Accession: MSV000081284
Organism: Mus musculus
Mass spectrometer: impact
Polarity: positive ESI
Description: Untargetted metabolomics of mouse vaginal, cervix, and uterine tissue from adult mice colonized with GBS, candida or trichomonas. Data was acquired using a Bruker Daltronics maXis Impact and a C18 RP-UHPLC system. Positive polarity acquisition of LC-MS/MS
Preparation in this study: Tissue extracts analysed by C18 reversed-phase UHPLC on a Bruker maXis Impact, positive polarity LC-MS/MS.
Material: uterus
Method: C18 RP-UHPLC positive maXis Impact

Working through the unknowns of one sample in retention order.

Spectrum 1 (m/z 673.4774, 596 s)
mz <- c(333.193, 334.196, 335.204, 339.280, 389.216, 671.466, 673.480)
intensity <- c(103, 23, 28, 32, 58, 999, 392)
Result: Best ion formula, uncertain: C39H68NaO7+. The selected precursor is its M+2 isotope peak.

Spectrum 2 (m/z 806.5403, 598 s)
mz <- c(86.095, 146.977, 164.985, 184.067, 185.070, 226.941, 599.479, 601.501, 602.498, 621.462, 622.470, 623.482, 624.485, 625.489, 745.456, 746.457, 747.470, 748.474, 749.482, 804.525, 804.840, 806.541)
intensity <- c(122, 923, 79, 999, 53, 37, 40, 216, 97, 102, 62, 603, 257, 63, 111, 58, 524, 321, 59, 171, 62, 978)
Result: Precursor loses C3H9N to 747.470. Fragments with one fitting formula: 86.095 C5H12N+.

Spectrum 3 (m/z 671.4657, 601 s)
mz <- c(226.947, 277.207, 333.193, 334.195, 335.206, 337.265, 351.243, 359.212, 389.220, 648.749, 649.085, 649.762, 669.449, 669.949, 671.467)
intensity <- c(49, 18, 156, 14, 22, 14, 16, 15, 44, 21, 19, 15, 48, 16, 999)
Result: Formula candidates: C34H69N2NaO7P+ 0.12.
